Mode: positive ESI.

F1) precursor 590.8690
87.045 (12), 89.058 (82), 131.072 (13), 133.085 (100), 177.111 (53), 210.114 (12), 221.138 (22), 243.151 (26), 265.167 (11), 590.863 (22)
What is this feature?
Fragments with one fitting formula: 89.058 C4H9O2+, 87.045 C4H7O2+. Often a marker: 89.058 (polyethylene glycol unit); isomers are possible. RT 220 s.

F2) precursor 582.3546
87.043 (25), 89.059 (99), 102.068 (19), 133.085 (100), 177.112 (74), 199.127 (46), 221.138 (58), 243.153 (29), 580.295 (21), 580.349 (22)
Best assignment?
Fragments with one fitting formula: 89.059 C4H9O2+, 87.043 C4H7O2+. Often a marker: 89.059 (polyethylene glycol unit); isomers are possible. RT 220 s.

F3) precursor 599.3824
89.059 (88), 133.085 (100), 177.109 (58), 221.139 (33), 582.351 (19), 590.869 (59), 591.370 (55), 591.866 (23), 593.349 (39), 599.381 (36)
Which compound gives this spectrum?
Neutral losses: NH3 to 582.351. Fragments with one fitting formula: 89.059 C4H9O2+. Often a marker: 89.059 (polyethylene glycol unit); isomers are possible. RT 220 s.

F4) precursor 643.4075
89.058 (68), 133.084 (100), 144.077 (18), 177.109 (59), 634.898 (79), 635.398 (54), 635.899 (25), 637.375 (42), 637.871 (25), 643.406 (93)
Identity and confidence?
Tentative composition C34H59O11+. This scan alone may not settle the call. RT 223 s.

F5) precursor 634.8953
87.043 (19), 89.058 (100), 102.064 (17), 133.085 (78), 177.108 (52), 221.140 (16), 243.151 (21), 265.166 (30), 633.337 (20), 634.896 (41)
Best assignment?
Fragments with one fitting formula: 89.058 C4H9O2+, 87.043 C4H7O2+. Often a marker: 89.058 (polyethylene glycol unit); isomers are possible. RT 223 s.

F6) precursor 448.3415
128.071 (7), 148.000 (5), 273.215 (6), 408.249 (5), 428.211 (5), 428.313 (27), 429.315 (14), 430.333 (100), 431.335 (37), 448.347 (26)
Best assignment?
Composition C27H46NO4+; not identified further. This scan alone may not settle the call. RT 224 s.

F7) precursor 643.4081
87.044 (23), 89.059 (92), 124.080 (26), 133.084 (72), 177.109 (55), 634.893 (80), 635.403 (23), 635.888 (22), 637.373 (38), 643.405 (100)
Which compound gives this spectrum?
Tentative composition C34H59O11+. This scan alone may not settle the call. RT 224 s.

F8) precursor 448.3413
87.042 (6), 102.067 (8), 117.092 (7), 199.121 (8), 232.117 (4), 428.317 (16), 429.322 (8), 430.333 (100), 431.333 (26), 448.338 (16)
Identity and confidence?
Composition C27H46NO4+; not identified further. RT 225 s.

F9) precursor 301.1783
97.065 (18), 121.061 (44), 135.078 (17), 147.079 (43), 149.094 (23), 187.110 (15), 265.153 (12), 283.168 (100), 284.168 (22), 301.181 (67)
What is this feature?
Neutral losses: H2O to 283.168. RT 225 s.

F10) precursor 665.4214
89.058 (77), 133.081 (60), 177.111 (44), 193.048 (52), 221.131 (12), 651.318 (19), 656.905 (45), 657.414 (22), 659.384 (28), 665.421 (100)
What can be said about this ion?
Tentative composition C32H66KO11+. This scan alone may not settle the call. RT 225 s.

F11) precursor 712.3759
89.058 (16, C4H9O2+), 149.018 (10), 193.048 (100, C10H9O4+), 193.107 (10), 237.073 (32, C12H13O5+), 578.161 (11), 677.347 (8), 695.352 (16), 709.344 (7), 712.377 (68)
Annotation?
Tentative composition C32H58NO16+. This scan alone may not settle the call. RT 226 s.

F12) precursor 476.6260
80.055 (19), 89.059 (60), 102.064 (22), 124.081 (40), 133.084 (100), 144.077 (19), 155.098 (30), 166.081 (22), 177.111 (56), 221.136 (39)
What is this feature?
Fragments with one fitting formula: 102.064 C3H8N3O+, 89.059 C4H9O2+. Often a marker: 89.059 (polyethylene glycol unit); isomers are possible. RT 230 s.

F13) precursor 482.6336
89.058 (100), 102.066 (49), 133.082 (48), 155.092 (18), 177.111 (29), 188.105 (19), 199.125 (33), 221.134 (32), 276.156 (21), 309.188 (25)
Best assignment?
Fragments with one fitting formula: 89.058 C4H9O2+. Often a marker: 89.058 (polyethylene glycol unit); isomers are possible. RT 230 s.

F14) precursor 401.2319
121.062 (21, C8H9O+), 135.079 (27, C9H11O+), 147.082 (16), 171.076 (14), 173.094 (19, C12H13O+), 347.205 (29), 348.195 (14), 365.208 (100, C24H29O3+ (loss of 2 H2O)), 366.219 (20), 383.225 (21)
Identity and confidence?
Tentative composition C24H33O5+. RT 231 s.
Possible structures for C24H32O5 [M+H]+ (probability): LucidoneB, CC(=O)C1CC(=O)C2(C)C3=C(C(=O)CC12C)C1(C)CCC(=O)C(C)(C)C1CC3O, p=0.14 | CC(CCC(=O)O)C1CCC2C3C(=O)C=C4CC(=O)CCC4(C)C3CC(=O)C12C, p=0.13 | 3,7,12-Trioxochol-4-en-24-oic Acid, CC(CCC(=O)O)C1CCC2C3C(=O)CC4=CC(=O)CCC4(C)C3CC(=O)C12C, p=0.11 | other, p=0.62

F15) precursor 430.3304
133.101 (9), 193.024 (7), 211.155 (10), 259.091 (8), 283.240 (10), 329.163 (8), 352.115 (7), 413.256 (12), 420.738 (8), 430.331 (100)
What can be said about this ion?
Tentative composition C27H44NO3+. This scan alone may not settle the call. RT 231 s.

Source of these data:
Source: Homo sapiens
Acquired on: maXis impact HD
Material: stool (fecal swab)
Method: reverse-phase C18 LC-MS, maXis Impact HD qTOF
Extract: 90% ethanol-water
Dataset: American Gut Phase 1 - Metabolomics
MassIVE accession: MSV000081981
